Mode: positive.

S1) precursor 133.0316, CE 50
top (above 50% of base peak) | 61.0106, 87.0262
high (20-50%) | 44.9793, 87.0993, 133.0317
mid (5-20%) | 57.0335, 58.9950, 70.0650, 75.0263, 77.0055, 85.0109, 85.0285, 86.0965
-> C5H9O2S+; most likely C5H8O2S as [M+H]+. No structure assigned. The spectrum may be mixed. tR 906 s.
Ranked candidates for C5H8O2S [M+H]+: 3-methylsulfanyloxolan-2-one, CSC1CCOC1=O (0.19); something else (0.81)
Annotated peaks: 133.0317 precursor; 87.0262 C4H7S+ (loss of CH2O2); 85.0285 C4H5O2+ (loss of CH4S); 85.0109 C4H5S+ (loss of CH4O2); 77.0055 C2H5OS+ (loss of C3H4O); 75.0263 C3H7S+ (loss of C2H2O2); 61.0106 C2H5S+ (loss of C3H4O2); 58.9950 C2H3S+ (loss of C3H6O2); 57.0335 C3H5O+ (loss of C2H4OS); 44.9793 CHS+ (loss of C4H8O2)

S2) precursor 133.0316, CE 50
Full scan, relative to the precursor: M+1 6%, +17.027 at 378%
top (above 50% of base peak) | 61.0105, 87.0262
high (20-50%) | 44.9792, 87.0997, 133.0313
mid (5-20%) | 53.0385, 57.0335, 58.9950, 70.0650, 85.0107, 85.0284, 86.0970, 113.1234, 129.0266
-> C5H9O2S+; most likely C5H8O2S as [M+H]+. No structure assigned. tR 910 s.
Ranked candidates for C5H8O2S [M+H]+: 3-methylsulfanyloxolan-2-one, CSC1CCOC1=O (0.19); something else (0.81)
Annotated peaks: 133.0313 precursor; 87.0262 C4H7S+ (loss of CH2O2); 85.0284 C4H5O2+ (loss of CH4S); 85.0107 C4H5S+ (loss of CH4O2); 61.0105 C2H5S+ (loss of C3H4O2); 58.9950 C2H3S+ (loss of C3H6O2); 57.0335 C3H5O+ (loss of C2H4OS); 53.0385 C4H5+ (loss of CH4O2S); 44.9792 CHS+ (loss of C4H8O2)

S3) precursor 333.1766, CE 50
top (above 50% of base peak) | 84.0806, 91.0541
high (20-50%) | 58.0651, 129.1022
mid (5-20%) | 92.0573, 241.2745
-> C13H25N4O6+; most likely C13H24N4O6 as [M+H]+. No structure assigned. The spectrum may be mixed. tR 908 s.
Annotated peaks: 129.1022 C6H13N2O+; 91.0541 C7H7+; 84.0806 C5H10N+; 58.0651 C3H8N+

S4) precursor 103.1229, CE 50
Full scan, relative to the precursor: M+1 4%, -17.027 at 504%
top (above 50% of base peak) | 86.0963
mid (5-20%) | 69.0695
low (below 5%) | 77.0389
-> Likely Cadaverine, NCCCCCN (C5H14N2, [M+H]+). tR 906 s.
Ranked candidates for C5H14N2 [M+H]+: Cadaverine, NCCCCCN (0.86); something else (0.14)
Annotated peaks: 86.0963 C5H12N+ (loss of NH3)

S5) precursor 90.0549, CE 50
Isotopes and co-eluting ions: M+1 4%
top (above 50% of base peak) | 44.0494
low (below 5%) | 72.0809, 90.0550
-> Tentatively Alanine, CC(N)C(=O)O (C3H7NO2, [M+H]+). Likely class: Carboxylic acids and derivatives. tR 906 s.
Ranked candidates for C3H7NO2 [M+H]+: Alanine, CC(N)C(=O)O (0.51); Sarcosine, CNCC(=O)O (0.13); something else (0.36)
Annotated peaks: 90.0550 precursor; 44.0494 C2H6N+ (loss of CH2O2)

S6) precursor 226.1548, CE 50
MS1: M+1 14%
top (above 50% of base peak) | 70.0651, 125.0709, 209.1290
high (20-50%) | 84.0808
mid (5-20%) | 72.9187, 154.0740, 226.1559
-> C11H20N3O2+; most likely C11H19N3O2 as [M+H]+. No structure assigned. Likely class: Carboxylic acids and derivatives. tR 911 s.
Ranked candidates for C11H19N3O2 [M+H]+: NCCCCC1NC(=O)C2CCCN2C1=O (0.30); something else (0.70)
Annotated peaks: 226.1559 precursor; 209.1290 C11H17N2O2+ (loss of NH3); 154.0740 C7H10N2O2+•; 125.0709 C6H9N2O+ (loss of C5H11NO); 84.0808 C5H10N+ (loss of C6H10N2O2); 70.0651 C4H8N+ (loss of C7H12N2O2)

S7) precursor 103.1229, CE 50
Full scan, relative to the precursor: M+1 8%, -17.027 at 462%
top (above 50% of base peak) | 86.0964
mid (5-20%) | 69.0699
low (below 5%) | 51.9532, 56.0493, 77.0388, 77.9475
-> Likely Cadaverine, NCCCCCN (C5H14N2, [M+H]+). Likely class: Organonitrogen compounds. tR 910 s.
Ranked candidates for C5H14N2 [M+H]+: Cadaverine, NCCCCCN (0.86); something else (0.14)
Annotated peaks: 86.0964 C5H12N+ (loss of NH3)

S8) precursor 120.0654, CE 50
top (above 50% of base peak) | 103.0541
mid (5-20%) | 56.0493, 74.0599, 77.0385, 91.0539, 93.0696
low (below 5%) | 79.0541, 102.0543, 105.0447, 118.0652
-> The ion is C4H10NO3+. The spectrum may be mixed. tR 905 s.

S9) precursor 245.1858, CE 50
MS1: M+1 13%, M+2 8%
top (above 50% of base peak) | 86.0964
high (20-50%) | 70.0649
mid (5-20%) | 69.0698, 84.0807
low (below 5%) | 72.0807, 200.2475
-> [M+H]+ of C12H24N2O3; a weak lead is H-Leu-Ile-OH, CCC(C)C(NC(=O)C(N)CC(C)C)C(=O)O or something close to it. tR 912 s.
Annotated peaks: 86.0964 C5H12N+ (loss of C7H13NO3); 84.0807 C5H10N+ (loss of C7H15NO3); 70.0649 C4H8N+ (loss of C8H17NO3); 69.0698 C5H9+ (loss of C7H16N2O3)

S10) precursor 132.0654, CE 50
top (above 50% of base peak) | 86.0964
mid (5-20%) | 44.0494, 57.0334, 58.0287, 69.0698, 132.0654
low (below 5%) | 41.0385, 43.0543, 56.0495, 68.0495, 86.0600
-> The ion is C5H10NO3+. Much of the strong signal is not assigned to this ion. The spectrum may be mixed. tR 905 s.

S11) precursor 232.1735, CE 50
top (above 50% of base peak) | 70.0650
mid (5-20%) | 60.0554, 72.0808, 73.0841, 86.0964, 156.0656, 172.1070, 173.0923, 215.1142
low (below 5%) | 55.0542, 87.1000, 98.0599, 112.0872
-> C11H23N2O3+; most likely C11H22N2O3 as [M+H]+. No structure assigned. Likely class: Carboxylic acids and derivatives. The selected precursor is its M+1 isotope peak. The spectrum may be mixed. tR 909 s.

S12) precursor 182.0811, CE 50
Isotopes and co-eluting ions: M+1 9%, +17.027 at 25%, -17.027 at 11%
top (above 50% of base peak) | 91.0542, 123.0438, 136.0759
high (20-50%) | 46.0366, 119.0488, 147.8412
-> Likely Tyrosine, NC(Cc1ccc(O)cc1)C(=O)O (C9H11NO3, [M+H]+). Likely class: Carboxylic acids and derivatives. tR 907 s.
Ranked candidates for C9H11NO3 [M+H]+: Tyrosine, NC(Cc1ccc(O)cc1)C(=O)O (0.90); something else (0.10)
Annotated peaks: 136.0759 C8H10NO+ tyrosine immonium; 123.0438 C7H7O2+ (loss of C2H5NO); 119.0488 C8H7O+ (loss of CH5NO2); 91.0542 C7H7+ benzyl/tropylium

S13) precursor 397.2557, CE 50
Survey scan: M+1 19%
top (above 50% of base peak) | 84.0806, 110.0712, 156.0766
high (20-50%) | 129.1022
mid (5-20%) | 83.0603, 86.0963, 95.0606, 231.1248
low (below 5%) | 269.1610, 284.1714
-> [M+H]+ of C18H32N6O4; a weak lead is CC(C)CC(NC(=O)C(Cc1cnc[nH]1)NC(=O)C(N)CCCCN)C(=O)O or something close to it. tR 906 s.
Annotated peaks: 156.0766 C6H10N3O2+; 129.1022 C6H13N2O+; 110.0712 C5H8N3+; 95.0606 C5H7N2+; 86.0963 C5H12N+; 84.0806 C5H10N+; 83.0603 C4H7N2+

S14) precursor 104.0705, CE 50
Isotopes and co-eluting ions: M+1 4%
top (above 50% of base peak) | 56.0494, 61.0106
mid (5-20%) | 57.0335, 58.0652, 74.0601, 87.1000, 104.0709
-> C4H10NO2+; most likely C4H9NO2 as [M+H]+. No structure assigned. tR 908 s.
Ranked candidates for C4H9NO2 [M+H]+: (3-aminooxetan-3-yl)methanol, NC1(CO)COC1 (0.11); something else (0.89)
Annotated peaks: 104.0709 precursor; 74.0601 C3H8NO+ (loss of CH2O); 58.0652 C3H8N+ (loss of CH2O2); 57.0335 C3H5O+ (loss of CH5NO); 56.0494 C3H6N+ (loss of CH4O2)

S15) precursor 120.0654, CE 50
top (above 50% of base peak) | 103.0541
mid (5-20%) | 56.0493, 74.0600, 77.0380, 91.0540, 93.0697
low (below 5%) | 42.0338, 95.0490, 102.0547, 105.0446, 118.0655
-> The ion is C4H10NO3+. The spectrum may be mixed. tR 909 s.

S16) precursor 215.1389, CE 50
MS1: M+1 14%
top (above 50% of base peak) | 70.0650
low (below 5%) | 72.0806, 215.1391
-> Likely H-Pro-Val-OH, CC(C)C(NC(=O)C1CCCN1)C(=O)O or a close isomer (C10H18N2O3, [M+H]+). Likely class: Carboxylic acids and derivatives. tR 908 s.
Ranked candidates for C10H18N2O3 [M+H]+: H-Pro-Val-OH, CC(C)C(NC(=O)C1CCCN1)C(=O)O (0.78); something else (0.22)
Annotated peaks: 215.1391 precursor; 70.0650 C4H8N+ (loss of C6H11NO3)

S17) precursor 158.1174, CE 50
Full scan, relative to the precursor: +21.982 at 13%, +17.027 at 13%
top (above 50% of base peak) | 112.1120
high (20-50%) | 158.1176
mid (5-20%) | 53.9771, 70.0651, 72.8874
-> C8H16NO2+; most likely C8H15NO2 as [M+H]+. No structure assigned. tR 907 s.
Annotated peaks: 158.1176 precursor; 112.1120 C7H14N+ (loss of CH2O2); 70.0651 C4H8N+ (loss of C4H8O2)

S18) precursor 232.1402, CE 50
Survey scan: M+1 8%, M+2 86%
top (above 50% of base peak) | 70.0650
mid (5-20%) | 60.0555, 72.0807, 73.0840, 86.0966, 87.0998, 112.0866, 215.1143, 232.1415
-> [M+H]+ of C8H17N5O3; a weak lead is Arginylglycine, N=C(N)NCCCC(N)C(=O)NCC(=O)O or something close to it. Likely class: Carboxylic acids and derivatives. tR 910 s.
Ranked candidates for C8H17N5O3 [M+H]+: Arginylglycine, N=C(N)NCCCC(N)C(=O)NCC(=O)O (0.62); something else (0.38)
Annotated peaks: 232.1415 precursor; 215.1143 C8H15N4O3+ (loss of NH3); 112.0866 C5H10N3+ (loss of C3H8N2O3); 86.0966 C5H12N+ (loss of C3H6N4O3); 72.0807 C4H10N+ (loss of C4H8N4O3); 70.0650 C4H8N+ (loss of C4H10N4O3)

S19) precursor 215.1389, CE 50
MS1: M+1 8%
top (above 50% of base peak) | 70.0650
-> Likely H-Pro-Val-OH, CC(C)C(NC(=O)C1CCCN1)C(=O)O or a close isomer (C10H18N2O3, [M+H]+). tR 913 s.
Ranked candidates for C10H18N2O3 [M+H]+: H-Pro-Val-OH, CC(C)C(NC(=O)C1CCCN1)C(=O)O (0.78); something else (0.22)
Annotated peaks: 70.0650 C4H8N+ (loss of C6H11NO3)

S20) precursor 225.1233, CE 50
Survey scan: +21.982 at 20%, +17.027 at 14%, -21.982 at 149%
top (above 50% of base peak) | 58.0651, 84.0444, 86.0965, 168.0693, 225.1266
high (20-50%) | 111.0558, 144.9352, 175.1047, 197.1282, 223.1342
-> Precursor loses CO to 197.1282. Fragments with one fitting formula: 86.0965 C5H12N+, 84.0444 C4H6NO+, 58.0651 C3H8N+. tR 907 s.

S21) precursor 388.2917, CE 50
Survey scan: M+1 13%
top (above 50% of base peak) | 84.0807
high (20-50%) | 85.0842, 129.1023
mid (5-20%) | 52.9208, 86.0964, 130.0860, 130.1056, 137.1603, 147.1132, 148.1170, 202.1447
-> C18H38N5O4+; most likely C18H37N5O4 as [M+H]+. No structure assigned. tR 905 s.
Ranked candidates for C18H37N5O4 [M+H]+: Lys-Lys-Leu, CC(C)CC(NC(=O)C(CCCCN)NC(=O)C(N)CCCCN)C(=O)O (0.06); lysylleucyllysine, CC(C)CC(NC(=O)C(N)CCCCN)C(=O)NC(CCCCN)C(=O)O (0.04); lysylisoleucyllysine, CCC(C)C(NC(=O)C(N)CCCCN)C(=O)NC(CCCCN)C(=O)O (0.03); something else (0.87)
Annotated peaks: 147.1132 C6H15N2O2+; 130.0860 C6H12NO2+; 129.1023 C6H13N2O+; 86.0964 C5H12N+; 84.0807 C5H10N+

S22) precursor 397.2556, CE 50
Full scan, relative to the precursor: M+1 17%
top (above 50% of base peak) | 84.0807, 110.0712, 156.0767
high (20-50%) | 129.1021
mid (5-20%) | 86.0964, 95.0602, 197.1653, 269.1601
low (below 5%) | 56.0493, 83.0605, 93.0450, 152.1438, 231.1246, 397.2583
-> [M+H]+ of C18H32N6O4; a weak lead is CC(C)CC(NC(=O)C(Cc1cnc[nH]1)NC(=O)C(N)CCCCN)C(=O)O or something close to it. Likely class: Polypeptides. tR 911 s.
Annotated peaks: 397.2583 precursor; 269.1601 C12H21N4O3+ (loss of C6H12N2O); 197.1653 C11H21N2O+; 156.0767 C6H10N3O2+; 129.1021 C6H13N2O+; 110.0712 C5H8N3+; 95.0602 C5H7N2+; 86.0964 C5H12N+; 84.0807 C5H10N+

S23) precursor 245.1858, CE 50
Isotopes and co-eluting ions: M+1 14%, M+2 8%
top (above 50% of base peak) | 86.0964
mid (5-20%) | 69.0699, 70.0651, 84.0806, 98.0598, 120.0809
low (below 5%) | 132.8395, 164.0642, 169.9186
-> [M+H]+ of C12H24N2O3; a weak lead is H-Leu-Ile-OH, CCC(C)C(NC(=O)C(N)CC(C)C)C(=O)O or something close to it. Likely class: Carboxylic acids and derivatives. tR 907 s.
Annotated peaks: 120.0809 C8H10N+ (loss of C4H15NO3); 98.0598 C5H8NO+ (loss of C7H17NO2); 86.0964 C5H12N+ (loss of C7H13NO3); 84.0806 C5H10N+ (loss of C7H15NO3); 70.0651 C4H8N+ (loss of C8H17NO3); 69.0699 C5H9+ (loss of C7H16N2O3)

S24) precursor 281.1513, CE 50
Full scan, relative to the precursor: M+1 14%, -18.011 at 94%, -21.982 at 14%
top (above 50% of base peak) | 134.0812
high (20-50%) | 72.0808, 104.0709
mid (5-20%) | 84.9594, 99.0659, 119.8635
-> Fragments with one fitting formula: 134.0812 C5H12NO3+, 104.0709 C4H10NO2+, 72.0808 C4H10N+. tR 909 s.

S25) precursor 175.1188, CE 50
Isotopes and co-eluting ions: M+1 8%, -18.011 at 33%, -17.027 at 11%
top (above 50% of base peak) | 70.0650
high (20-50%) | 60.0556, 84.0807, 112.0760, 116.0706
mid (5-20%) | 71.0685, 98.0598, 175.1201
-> Likely Arginine, NC(N)=NCCCC(N)C(=O)O (C6H14N4O2, [M+H]+). Likely class: Carboxylic acids and derivatives. tR 906 s.
Ranked candidates for C6H14N4O2 [M+H]+: Arginine, NC(N)=NCCCC(N)C(=O)O (0.80); something else (0.20)
Annotated peaks: 175.1201 precursor; 116.0706 C5H10NO2+ (piece *CCCC(N)C(=O)O); 98.0598 C5H8NO+ (loss of CH7N3O); 84.0807 C5H10N+ (loss of CH5N3O2); 70.0650 C4H8N+ (loss of C2H7N3O2)

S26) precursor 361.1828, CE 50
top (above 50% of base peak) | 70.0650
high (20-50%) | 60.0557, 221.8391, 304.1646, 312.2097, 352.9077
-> C13H25N6O6+; most likely C13H24N6O6 as [M+H]+. No structure assigned. This scan alone may not settle the call. tR 910 s.
Annotated peaks: 70.0650 C4H8N+

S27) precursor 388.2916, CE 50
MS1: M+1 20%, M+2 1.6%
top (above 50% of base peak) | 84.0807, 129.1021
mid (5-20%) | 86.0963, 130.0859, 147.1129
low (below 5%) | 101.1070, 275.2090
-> C18H38N5O4+; most likely C18H37N5O4 as [M+H]+. No structure assigned. tR 910 s.
Ranked candidates for C18H37N5O4 [M+H]+: lysylleucyllysine, CC(C)CC(NC(=O)C(N)CCCCN)C(=O)NC(CCCCN)C(=O)O (0.13); leucyllysyllysine, CC(C)CC(N)C(=O)NC(CCCCN)C(=O)NC(CCCCN)C(=O)O (0.04); lysylisoleucyllysine, CCC(C)C(NC(=O)C(N)CCCCN)C(=O)NC(CCCCN)C(=O)O (0.04); something else (0.79)
Annotated peaks: 147.1129 C6H15N2O2+; 130.0859 C6H12NO2+; 129.1021 C6H13N2O+; 86.0963 C5H12N+; 84.0807 C5H10N+

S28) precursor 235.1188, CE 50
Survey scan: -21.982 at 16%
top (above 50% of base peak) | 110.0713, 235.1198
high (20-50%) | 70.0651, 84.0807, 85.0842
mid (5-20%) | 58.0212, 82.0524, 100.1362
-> Likely Cyclo(his-pro), O=C1C(Cc2cnc[nH]2)N=C(O)C2CCCN12 (C11H14N4O2, [M+H]+). tR 909 s.
Ranked candidates for C11H14N4O2 [M+H]+: Cyclo(his-pro), O=C1C(Cc2cnc[nH]2)N=C(O)C2CCCN12 (0.88); something else (0.12)
Annotated peaks: 235.1198 precursor; 110.0713 C5H8N3+ histidine immonium; 84.0807 C5H10N+ (loss of C6H5N3O2); 70.0651 C4H8N+ pyrrolinium (proline/pyrrolidine immonium)

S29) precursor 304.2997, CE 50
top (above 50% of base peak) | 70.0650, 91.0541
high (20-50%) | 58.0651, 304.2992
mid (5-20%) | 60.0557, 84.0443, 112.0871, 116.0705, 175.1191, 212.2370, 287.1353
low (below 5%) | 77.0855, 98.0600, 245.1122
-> [M]+ of C21H38N; a weak lead is Benzododecinium, CCCCCCCCCCCC[N+](C)(C)Cc1ccccc1 or something close to it. This spectrum alone may not be enough to confirm it. The spectrum may be mixed. tR 910 s.
Ranked candidates for C21H38N [M]+: Benzododecinium, CCCCCCCCCCCC[N+](C)(C)Cc1ccccc1 (0.50); something else (0.50)
Annotated peaks: 304.2992 precursor; 212.2370 C14H30N+ (loss of C7H8); 91.0541 C7H7+; 70.0650 C4H8N+; 58.0651 C3H8N+

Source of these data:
Sample origin: Escherichia coli
Mass spectrometer: Thermo Orbitrap Exploris 240
Sample: time: 4 h; strain: clinical isolate; material: culture supernatant; dose: 4x MIC
Dataset: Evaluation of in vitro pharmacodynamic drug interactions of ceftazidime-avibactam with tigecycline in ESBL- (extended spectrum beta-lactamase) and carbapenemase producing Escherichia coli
